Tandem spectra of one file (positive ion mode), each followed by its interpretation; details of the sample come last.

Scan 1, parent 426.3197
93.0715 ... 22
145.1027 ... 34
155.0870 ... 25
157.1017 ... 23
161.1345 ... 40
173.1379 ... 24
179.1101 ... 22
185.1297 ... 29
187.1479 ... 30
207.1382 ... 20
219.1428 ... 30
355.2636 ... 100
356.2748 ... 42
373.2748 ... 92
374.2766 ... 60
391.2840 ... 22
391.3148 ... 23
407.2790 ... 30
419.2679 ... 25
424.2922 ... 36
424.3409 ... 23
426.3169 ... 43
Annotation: Tentatively cholic acid, CC(CCC(=O)O)C1CCC2C3C(O)CC4CC(O)CCC4(C)C3CC(O)C12C or a related isomer (C24H40O5, [M+NH4]+). tR 5.6 min.

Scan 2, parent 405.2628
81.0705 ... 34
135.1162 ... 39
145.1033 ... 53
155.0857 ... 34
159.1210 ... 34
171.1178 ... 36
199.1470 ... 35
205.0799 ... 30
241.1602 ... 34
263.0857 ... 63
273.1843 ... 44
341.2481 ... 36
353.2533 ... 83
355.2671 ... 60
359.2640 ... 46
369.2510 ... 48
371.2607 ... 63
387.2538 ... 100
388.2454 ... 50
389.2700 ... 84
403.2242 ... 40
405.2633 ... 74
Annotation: Ion formula C24H37O5+; adduct and structure open. tR 5.5 min.

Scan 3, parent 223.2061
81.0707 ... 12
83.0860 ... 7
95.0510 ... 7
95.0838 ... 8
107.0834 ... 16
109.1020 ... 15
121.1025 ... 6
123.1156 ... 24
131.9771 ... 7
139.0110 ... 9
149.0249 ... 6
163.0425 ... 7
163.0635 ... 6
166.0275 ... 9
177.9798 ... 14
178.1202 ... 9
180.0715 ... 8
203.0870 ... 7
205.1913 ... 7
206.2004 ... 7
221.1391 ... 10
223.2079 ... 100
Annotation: Ion C15H27O+, likely [M+H]+ of C15H26O; structure open. tR 5.8 min.

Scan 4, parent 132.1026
86.0962 ... 97 "C5H12N+ (loss of CH2O2)"
87.0989 ... 7
113.9662 ... 8
132.1017 ... 100 "C6H14NO2+ (precursor)"
Annotation: Tentatively Leucine, CC(C)CC(N)C(=O)O or a related isomer (C6H13NO2, [M+H]+). Class: Carboxylic acids and derivatives. tR 5.4 min.
Structure candidates for C6H13NO2 [M+H]+, most likely first: Leucine, CC(C)CC(N)C(=O)O 61%; Isoleucine, CCC(C)C(N)C(=O)O 7%; not listed 32%

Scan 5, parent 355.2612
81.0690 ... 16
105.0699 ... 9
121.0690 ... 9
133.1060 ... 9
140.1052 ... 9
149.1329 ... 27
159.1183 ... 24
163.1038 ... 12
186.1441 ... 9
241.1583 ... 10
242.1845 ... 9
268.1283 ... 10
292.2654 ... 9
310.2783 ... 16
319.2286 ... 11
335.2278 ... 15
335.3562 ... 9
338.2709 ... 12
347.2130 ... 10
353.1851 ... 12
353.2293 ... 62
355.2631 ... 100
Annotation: Ion formula C24H35O2+; adduct and structure open. A better scan would help confirm this. tR 5.4 min.

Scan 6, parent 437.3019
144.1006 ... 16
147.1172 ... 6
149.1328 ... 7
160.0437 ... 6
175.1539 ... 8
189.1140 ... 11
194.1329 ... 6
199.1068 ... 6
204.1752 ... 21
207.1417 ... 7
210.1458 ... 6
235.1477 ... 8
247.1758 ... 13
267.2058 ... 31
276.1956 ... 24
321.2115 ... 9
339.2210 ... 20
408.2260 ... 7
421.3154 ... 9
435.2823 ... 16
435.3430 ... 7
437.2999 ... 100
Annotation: By mass alone: 149.1328 C11H17+, 147.1172 C11H15+. tR 5.7 min.

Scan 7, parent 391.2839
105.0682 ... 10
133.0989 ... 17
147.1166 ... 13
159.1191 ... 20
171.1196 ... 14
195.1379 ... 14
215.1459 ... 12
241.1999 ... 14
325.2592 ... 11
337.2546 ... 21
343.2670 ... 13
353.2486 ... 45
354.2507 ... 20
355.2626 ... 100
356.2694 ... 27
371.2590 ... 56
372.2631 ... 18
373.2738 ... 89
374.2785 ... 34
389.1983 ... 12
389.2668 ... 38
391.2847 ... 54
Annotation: Ion formula C24H39O4+; adduct and structure open. tR 5.4 min.

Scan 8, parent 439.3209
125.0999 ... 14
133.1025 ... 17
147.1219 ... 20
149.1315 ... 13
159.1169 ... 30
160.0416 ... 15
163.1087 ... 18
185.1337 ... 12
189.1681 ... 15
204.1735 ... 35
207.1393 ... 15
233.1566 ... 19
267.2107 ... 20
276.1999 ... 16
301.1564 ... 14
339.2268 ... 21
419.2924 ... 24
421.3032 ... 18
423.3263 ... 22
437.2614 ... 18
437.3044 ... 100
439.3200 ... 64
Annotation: Ion formula probably C29H43O3+. tR 5.7 min.

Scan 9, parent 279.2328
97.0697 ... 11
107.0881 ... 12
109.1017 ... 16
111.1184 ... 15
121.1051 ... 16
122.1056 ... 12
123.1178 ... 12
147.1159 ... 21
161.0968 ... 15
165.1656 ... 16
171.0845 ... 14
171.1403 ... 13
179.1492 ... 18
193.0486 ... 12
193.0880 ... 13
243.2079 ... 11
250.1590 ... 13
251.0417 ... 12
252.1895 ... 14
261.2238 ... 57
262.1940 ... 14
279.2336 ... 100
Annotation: Ion formula C18H31O2+; adduct and structure open. tR 5.5 min.

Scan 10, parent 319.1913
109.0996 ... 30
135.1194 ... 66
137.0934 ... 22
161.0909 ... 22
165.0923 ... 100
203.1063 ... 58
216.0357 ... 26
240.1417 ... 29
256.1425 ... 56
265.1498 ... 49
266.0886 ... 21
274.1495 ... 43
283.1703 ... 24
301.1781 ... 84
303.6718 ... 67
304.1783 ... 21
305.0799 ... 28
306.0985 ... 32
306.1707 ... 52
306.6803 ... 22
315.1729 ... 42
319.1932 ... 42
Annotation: Ion formula C19H27O4+; adduct and structure open. Much of the strong signal is not assigned to this ion. tR 5.6 min.

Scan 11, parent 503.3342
119.0879 ... 12
159.1184 ... 10 "C12H15+"
160.0454 ... 11
161.1329 ... 13 "C12H17+"
173.1360 ... 11
189.1678 ... 9
219.1747 ... 13 "C15H23O+"
235.1676 ... 14
245.1534 ... 12 "C16H21O2+"
247.1741 ... 9
421.3157 ... 17
437.3123 ... 10
439.2781 ... 11
439.3244 ... 34 "C29H43O3+ (loss of CH2O2 + H2O)"
440.3242 ... 11
457.3341 ... 10 "C29H45O4+ (loss of CH2O2)"
467.3110 ... 19
477.7787 ... 12
485.3256 ... 100 "C30H45O5+ (loss of H2O)"
486.3321 ... 15
500.3441 ... 11
501.3158 ... 18
Annotation: Ion C30H47O6+, likely [M+H]+ of C30H46O6; structure open. A better scan would help confirm this. tR 5.5 min.
Structure candidates for C30H46O6 [M+H]+, most likely first: Medicagenic acid, CC1(C)CCC2(C(=O)O)CCC3(C)C(=CCC4C5(C)CC(O)C(O)C(C)(C(=O)O)C5CCC43C)C2C1 15%; ilexgeninA, CC1CCC2(C(=O)O)CCC3(C)C(=CCC4C5(C)CCC(O)C(C)(C(=O)O)C5CCC43C)C2C1(C)O 6%; 16-Hydroxygypsogenic acid, CC1(C)CCC2(C(=O)O)C(O)CC3(C)C(=CCC4C5(C)CCC(O)C(C)(C(=O)O)C5CCC43C)C2C1 5%; 1-Hydroxy-2-oxopomolic acid, CC1CCC2(C(=O)O)CCC3(C)C(=CCC4C5(C)C(O)C(=O)C(O)C(C)(C)C5CCC43C)C2C1(C)O 4%; not listed 70%

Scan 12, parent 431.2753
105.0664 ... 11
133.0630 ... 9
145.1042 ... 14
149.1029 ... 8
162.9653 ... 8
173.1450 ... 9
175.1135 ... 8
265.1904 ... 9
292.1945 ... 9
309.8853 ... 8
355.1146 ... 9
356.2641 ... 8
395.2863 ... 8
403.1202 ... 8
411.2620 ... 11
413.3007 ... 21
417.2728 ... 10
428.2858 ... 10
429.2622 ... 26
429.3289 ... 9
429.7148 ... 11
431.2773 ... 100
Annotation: Ion formula probably C24H40NaO5+. A better scan would help confirm this. tR 5.7 min.

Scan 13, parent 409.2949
81.0699 ... 20 "C6H9+"
131.0867 ... 24 "C10H11+"
133.1013 ... 25 "C10H13+"
147.1168 ... 22 "C11H15+"
159.1179 ... 53 "C12H15+"
161.1330 ... 34 "C12H17+"
199.1535 ... 19
207.1414 ... 21
213.1639 ... 20 "C16H21+ (loss of C8H20O5)"
263.0794 ... 26
281.0910 ... 31
309.0873 ... 24
335.2313 ... 26
353.2502 ... 42
354.2520 ... 21
355.2630 ... 96 "C24H35O2+ (loss of 3 H2O)"
356.2688 ... 42
371.2595 ... 51
373.2764 ... 100 "C24H37O3+ (loss of 2 H2O)"
389.2537 ... 22
407.2225 ... 23
407.2887 ... 37
Annotation: [M+H]+ of C24H40O5; probably Muricholic acid, CC(CCC(=O)O)C1CCC2C3C(O)C(O)C4CC(O)CCC4(C)C3CCC12C or a near isomer. tR 5.5 min.
Structure candidates for C24H40O5 [M+H]+, most likely first: Muricholic acid, CC(CCC(=O)O)C1CCC2C3C(O)C(O)C4CC(O)CCC4(C)C3CCC12C 17%; 3alpha,11beta,12beta-Trihydroxy-5beta-cholan-24-oic Acid, CC(CCC(=O)O)C1CCC2C3CCC4CC(O)CCC4(C)C3C(O)C(O)C12C 4%; 3beta,5alpha,6beta-Trihydroxycholan-24-oic Acid, CC(CCC(=O)O)C1CCC2C3CC(O)C4(O)CC(O)CCC4(C)C3CCC12C 3%; not listed 76%

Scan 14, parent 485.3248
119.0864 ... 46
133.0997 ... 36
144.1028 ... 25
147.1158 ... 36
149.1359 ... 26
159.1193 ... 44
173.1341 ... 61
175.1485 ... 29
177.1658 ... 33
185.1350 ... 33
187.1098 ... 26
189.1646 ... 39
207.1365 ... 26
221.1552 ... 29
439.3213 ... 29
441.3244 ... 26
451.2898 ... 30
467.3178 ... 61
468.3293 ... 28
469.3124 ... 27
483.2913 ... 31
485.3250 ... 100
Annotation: Ion formula C30H45O5+; adduct and structure open. tR 5.6 min.

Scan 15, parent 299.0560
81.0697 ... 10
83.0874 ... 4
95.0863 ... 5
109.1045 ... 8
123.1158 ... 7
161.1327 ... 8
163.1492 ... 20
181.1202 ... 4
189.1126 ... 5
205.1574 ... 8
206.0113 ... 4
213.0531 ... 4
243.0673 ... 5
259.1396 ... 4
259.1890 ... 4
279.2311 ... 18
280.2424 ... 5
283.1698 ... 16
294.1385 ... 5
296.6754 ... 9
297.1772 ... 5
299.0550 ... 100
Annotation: Ion formula probably C16H11O6+. A better scan would help confirm this. tR 5.5 min.

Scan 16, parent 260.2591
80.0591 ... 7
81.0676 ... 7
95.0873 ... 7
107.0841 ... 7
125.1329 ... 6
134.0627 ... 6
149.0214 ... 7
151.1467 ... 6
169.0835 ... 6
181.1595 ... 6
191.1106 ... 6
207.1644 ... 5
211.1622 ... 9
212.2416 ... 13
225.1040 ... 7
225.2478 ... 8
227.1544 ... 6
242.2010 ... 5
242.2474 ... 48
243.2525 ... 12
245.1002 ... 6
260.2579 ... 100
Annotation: Ion formula probably C15H34NO2+. tR 5.7 min.

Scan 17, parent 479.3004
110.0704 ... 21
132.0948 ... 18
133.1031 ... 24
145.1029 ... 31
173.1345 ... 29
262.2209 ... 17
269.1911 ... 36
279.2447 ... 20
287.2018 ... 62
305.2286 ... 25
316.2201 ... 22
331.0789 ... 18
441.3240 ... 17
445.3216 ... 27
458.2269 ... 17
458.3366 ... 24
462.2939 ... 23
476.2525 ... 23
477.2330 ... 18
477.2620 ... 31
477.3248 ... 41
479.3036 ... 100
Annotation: Ion formula probably C27H43O7+. Much of the strong signal is not assigned to this ion. tR 5.4 min.

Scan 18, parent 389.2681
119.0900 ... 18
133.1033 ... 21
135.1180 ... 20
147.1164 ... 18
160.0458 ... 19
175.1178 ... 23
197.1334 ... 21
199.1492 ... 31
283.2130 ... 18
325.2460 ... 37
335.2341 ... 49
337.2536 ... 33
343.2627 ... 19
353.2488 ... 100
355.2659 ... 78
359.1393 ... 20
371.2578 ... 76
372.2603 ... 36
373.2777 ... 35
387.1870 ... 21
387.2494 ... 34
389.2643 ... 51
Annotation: Losses from the precursor: H2O to 371.2578, 2 H2O to 353.2488, CH2O2 to 343.2627. Candidate ion formulas, none certain: C24H37O4+ (score 0.93, explains 55%). Under C24H37O4+: assigned ions: 371.2578 C24H35O3+, 353.2488 C24H33O2+, 343.2627 C23H35O2+, 199.1492 C15H19+, 197.1334 C15H17+, 147.1164 C11H15+, 135.1180 C10H15+. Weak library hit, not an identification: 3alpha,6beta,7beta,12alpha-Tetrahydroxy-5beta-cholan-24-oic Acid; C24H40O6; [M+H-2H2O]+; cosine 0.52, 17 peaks. tR 5.4 min.

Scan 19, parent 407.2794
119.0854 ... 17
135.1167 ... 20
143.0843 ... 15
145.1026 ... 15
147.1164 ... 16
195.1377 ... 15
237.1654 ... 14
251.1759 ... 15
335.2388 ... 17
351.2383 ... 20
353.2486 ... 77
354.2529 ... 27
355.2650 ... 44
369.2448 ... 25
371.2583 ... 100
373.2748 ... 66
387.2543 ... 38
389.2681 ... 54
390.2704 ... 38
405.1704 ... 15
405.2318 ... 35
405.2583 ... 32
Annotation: Ion formula C24H39O5+; adduct and structure open. tR 5.4 min.

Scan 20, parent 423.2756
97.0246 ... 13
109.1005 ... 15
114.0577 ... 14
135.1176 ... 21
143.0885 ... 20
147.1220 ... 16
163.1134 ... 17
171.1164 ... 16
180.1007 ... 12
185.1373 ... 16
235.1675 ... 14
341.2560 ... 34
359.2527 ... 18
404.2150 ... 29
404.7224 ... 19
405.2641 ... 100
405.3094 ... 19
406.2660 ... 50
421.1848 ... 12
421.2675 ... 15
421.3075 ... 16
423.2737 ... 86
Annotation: Ion formula C24H39O6+; adduct and structure open. A better scan would help confirm this. tR 5.5 min.

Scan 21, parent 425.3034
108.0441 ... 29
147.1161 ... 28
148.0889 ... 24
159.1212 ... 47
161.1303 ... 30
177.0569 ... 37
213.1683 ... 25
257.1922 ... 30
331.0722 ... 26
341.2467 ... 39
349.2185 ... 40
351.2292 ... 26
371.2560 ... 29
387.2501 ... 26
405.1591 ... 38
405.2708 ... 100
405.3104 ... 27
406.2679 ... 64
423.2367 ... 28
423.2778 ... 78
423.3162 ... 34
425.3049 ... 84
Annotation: Ion formula probably C28H41O3+. Possibly formed in the source. Much of the strong signal is not assigned to this ion. tR 5.6 min.

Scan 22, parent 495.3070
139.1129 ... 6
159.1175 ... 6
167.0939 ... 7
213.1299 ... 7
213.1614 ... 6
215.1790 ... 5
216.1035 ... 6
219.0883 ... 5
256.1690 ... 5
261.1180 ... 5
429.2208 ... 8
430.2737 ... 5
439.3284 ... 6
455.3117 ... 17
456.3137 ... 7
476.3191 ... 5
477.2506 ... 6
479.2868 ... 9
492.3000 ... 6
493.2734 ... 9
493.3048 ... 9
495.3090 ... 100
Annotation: Ion formula probably C29H44NaO5+. This ion alone may not settle the call. tR 5.5 min.

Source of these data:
Sample origin: Mus musculus
Mass spectrometer: maXis
Preparation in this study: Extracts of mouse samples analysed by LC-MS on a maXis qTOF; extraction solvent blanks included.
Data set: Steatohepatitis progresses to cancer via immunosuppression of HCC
Keywords: HCC, NAFLD, NASH
